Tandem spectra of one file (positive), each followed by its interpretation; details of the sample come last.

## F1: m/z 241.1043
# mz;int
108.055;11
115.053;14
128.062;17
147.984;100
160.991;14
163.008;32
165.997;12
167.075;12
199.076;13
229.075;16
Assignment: Unknown. RT 2.8 min. Energy setting: 15.

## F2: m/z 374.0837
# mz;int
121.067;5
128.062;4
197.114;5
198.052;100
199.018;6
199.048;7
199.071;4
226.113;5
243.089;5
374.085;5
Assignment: Mass differences fit C6H8O6 to 198.052. Formula candidates: C14H20N3O5S2+ 0.10. RT 2.8 min. Energy setting: 15.

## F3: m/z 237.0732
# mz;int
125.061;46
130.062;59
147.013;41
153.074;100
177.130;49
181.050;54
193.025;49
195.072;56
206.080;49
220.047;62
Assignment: Mass differences fit NH3 to 220.047. Low-mass fragments fit 125.061 C7H9O2+. Formula candidates: C6H14N4O4P+ 0.13. RT 2.8 min. Energy setting: 15.

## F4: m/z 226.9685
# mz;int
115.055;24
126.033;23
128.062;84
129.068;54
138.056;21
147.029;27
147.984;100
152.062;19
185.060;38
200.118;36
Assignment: Not annotated. RT 2.8 min. Energy setting: 15.

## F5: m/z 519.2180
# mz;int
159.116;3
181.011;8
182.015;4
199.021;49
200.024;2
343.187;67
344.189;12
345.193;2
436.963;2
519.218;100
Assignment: Likely formula C25H36O10 ([M+Na]+, ion C25H36NaO10+). RT 2.9 min. Energy setting: 15.
Peak formulas, by exact mass: 181.011 C6H6NaO5+; 199.021 C6H8NaO6+; 343.187 C19H28NaO4+; 519.218 C25H36NaO10+ (precursor)

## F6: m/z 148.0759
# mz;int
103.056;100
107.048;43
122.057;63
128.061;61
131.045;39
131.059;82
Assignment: The ion is C9H10NO+. Some main peaks are unassigned, so the spectrum may be mixed. RT 2.9 min. Energy setting: 15.

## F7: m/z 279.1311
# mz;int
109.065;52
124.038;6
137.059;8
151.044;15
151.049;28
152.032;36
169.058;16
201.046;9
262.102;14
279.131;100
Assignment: Best ion formula, uncertain: C12H20N2NaO4+. Likely class: Carboxylic acids and derivatives. RT 3.0 min. Energy setting: 15.
Peak formulas, by exact mass: 109.065 C7H9O+; 124.038 C6H6NO2+; 152.032 C5H7NNaO3+; 169.058 C5H10N2NaO3+; 279.131 C12H20N2NaO4+ (precursor)

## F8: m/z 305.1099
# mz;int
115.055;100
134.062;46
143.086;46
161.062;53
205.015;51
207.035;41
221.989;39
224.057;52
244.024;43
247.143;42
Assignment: Low-mass fragments fit 115.055 C9H7+. RT 3.1 min. Energy setting: 15.

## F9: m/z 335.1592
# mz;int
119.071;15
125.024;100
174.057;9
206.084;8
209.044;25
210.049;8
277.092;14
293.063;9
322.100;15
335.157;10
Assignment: Low-mass fragments fit 119.071 C5H11O3+. Formula candidates: C17H23N2O5+ 0.17. RT 3.1 min. Energy setting: 15.

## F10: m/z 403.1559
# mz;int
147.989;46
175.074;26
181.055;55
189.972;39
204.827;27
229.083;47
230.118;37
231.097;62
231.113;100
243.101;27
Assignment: Best ion formula, uncertain: C16H28NaO10+. This scan alone may not settle the call. Some main peaks are unassigned, so the spectrum may be mixed. RT 3.1 min. Energy setting: 15.

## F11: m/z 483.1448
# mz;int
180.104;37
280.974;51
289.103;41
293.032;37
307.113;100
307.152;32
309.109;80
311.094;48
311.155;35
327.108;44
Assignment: Best ion formula, uncertain: C20H28NaO12+. This scan alone may not settle the call. RT 3.1 min. Energy setting: 15.
Peak formulas, by exact mass: 280.974 C5H6NaO12+; 289.103 C14H18NaO5+; 307.113 C14H20NaO6+

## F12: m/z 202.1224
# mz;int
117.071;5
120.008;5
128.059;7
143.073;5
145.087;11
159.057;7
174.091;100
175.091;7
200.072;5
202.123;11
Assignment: Tentatively 6-ethoxy-2,4-dimethylquinoline, CCOc1ccc2nc(C)cc(C)c2c1 (C13H15NO, [M+H]+). RT 3.2 min. Energy setting: 15.
Peak formulas, by exact mass: 117.071 C9H9+ (C4H7NO lost); 174.091 C11H12NO+ (C2H4 lost); 202.123 C13H16NO+ (precursor)
Candidates for C13H15NO [M+H]+, with the chance of each: 6-ethoxy-2,4-dimethylquinoline, CCOc1ccc2nc(C)cc(C)c2c1, p=0.61; something else, p=0.39

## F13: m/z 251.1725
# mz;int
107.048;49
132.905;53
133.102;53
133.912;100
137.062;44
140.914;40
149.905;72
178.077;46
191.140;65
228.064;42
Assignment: No annotation. RT 3.2 min. Energy setting: 15.

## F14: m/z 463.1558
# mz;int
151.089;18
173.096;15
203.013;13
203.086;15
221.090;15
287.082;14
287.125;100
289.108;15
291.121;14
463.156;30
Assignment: Likely formula C21H28O10 ([M+Na]+, ion C21H28NaO10+). This scan alone may not settle the call. RT 3.2 min. Energy setting: 15.
Peak formulas, by exact mass: 173.096 C12H13O+; 203.086 C16H11+; 287.125 C15H20NaO4+; 289.108 C16H17O5+; 463.156 C21H28NaO10+ (precursor)
Candidates for C21H28O10 [M+Na]+, with the chance of each: gamma-CEHC glucuronide, Cc1c(OC2OC(C(=O)O)C(O)C(O)C2O)cc2c(c1C)OC(C)(CCC(=O)O)CC2, p=0.40; something else, p=0.60

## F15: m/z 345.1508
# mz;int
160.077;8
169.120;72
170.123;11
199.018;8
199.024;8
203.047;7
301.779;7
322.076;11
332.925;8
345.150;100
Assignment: Best ion formula, uncertain: C14H26NaO8+. This scan alone may not settle the call. RT 3.2 min. Energy setting: 15.
Peak formulas, by exact mass: 169.120 C8H18NaO2+; 345.150 C14H26NaO8+ (precursor)

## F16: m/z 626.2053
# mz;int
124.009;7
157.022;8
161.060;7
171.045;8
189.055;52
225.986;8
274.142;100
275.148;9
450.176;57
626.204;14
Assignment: Likely formula C28H35NO15 ([M+H]+, ion C28H36NO15+). RT 3.2 min. Energy setting: 15.
Peak formulas, by exact mass: 161.060 C10H9O2+; 171.045 C11H7O2+; 189.055 C11H9O3+; 275.148 C13H23O6+; 450.176 C22H28NO9+; 626.204 C28H36NO15+ (precursor)

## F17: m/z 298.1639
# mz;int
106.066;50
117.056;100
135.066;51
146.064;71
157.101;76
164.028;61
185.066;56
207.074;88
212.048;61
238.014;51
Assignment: Best ion formula, uncertain: C15H24NO5+. This scan alone may not settle the call. Some main peaks are unassigned, so the spectrum may be mixed. RT 3.2 min. Energy setting: 15.

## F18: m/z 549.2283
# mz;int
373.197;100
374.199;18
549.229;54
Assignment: Best ion formula, uncertain: C26H38NaO11+. This scan alone may not settle the call. RT 3.3 min. Energy setting: 15.
Peak formulas, by exact mass: 373.197 C20H30NaO5+; 549.229 C26H38NaO11+ (precursor)

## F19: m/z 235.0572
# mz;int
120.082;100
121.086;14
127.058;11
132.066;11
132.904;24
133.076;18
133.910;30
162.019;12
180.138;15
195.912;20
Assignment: Low-mass fragments fit 132.066 C5H10NO3+. RT 3.3 min. Energy setting: 15.

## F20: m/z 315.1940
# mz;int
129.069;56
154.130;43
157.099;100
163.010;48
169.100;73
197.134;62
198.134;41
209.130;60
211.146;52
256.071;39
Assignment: Best ion formula, uncertain: C20H27O3+. Some main peaks are unassigned, so the spectrum may be mixed. RT 3.3 min. Energy setting: 15.

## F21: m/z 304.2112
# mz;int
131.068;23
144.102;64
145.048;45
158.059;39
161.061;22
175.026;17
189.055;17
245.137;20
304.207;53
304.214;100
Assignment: Mass differences fit C3H9N to 245.137. RT 3.4 min. Energy setting: 15.

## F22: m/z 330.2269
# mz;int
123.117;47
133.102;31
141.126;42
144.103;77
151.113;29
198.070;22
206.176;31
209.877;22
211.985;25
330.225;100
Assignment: Best ion formula, uncertain: C17H32NO5+. Some main peaks are unassigned, so the spectrum may be mixed. RT 3.4 min. Energy setting: 15.

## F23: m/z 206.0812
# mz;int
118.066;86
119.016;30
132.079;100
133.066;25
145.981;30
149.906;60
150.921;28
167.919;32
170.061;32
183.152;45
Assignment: Best ion formula, uncertain: C11H12NO3+. RT 3.4 min. Energy setting: 15.

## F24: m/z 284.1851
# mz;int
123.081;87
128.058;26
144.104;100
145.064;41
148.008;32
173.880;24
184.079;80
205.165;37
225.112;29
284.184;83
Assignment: Best ion formula, uncertain: C15H26NO4+. Some main peaks are unassigned, so the spectrum may be mixed. RT 3.4 min. Energy setting: 15.

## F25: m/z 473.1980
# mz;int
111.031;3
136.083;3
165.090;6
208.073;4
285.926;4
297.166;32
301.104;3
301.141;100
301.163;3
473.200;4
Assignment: Best ion formula, uncertain: C20H34NaO11+. This scan alone may not settle the call. RT 3.4 min. Energy setting: 15.

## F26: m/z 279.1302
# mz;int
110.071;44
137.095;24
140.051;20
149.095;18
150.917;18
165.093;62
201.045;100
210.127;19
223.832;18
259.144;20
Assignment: No confident match or formula. RT 3.4 min. Energy setting: 15.

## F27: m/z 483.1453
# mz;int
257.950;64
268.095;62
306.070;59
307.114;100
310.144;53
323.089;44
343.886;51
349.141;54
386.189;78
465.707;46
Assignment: Best ion formula, uncertain: C20H28NaO12+. This scan alone may not settle the call. RT 3.4 min. Energy setting: 15.
Peak formulas, by exact mass: 307.114 C14H20NaO6+

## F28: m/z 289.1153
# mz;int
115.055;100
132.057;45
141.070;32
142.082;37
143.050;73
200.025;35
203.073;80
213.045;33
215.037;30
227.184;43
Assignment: Low-mass fragments fit 115.055 C9H7+. RT 3.5 min. Energy setting: 15.

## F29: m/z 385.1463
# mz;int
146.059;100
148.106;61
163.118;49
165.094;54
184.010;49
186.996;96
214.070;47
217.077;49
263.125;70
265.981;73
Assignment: The ion is C16H26NaO9+. This scan alone may not settle the call. Some main peaks are unassigned, so the spectrum may be mixed. RT 3.5 min. Energy setting: 15.

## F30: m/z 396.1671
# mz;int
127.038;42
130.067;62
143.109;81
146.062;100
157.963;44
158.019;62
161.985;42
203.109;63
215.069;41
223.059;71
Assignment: Best ion formula, uncertain: C16H30NO8S+. This scan alone may not settle the call. RT 3.5 min. Energy setting: 15.

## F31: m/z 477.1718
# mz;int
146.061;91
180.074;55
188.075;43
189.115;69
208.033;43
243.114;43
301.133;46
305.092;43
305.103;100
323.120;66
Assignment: Best ion formula, uncertain: C22H30NaO10+. This scan alone may not settle the call. Some main peaks are unassigned, so the spectrum may be mixed. RT 3.5 min. Energy setting: 15.

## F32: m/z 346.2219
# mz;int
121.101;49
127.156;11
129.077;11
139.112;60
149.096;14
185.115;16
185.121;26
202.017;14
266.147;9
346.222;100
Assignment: Best ion formula, uncertain: C17H32NO6+. This spectrum alone may not be enough to confirm it. RT 3.6 min. Energy setting: 15.
Peak formulas, by exact mass: 121.101 C9H13+; 139.112 C9H15O+; 149.096 C10H13O+; 346.222 C17H32NO6+ (precursor)

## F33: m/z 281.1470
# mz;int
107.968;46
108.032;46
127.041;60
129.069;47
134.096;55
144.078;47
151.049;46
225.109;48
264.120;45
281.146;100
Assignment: Best ion formula, uncertain: C12H22N2NaO4+. This ion alone may not settle the call. RT 3.6 min. Energy setting: 15.

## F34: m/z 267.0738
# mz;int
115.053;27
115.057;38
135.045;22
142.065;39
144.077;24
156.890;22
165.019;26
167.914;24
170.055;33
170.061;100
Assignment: Best ion formula, uncertain: C13H12N2NaO3+. This scan alone may not settle the call. RT 3.7 min. Energy setting: 15.

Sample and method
MS platform: Waters SYNAPT G2-S
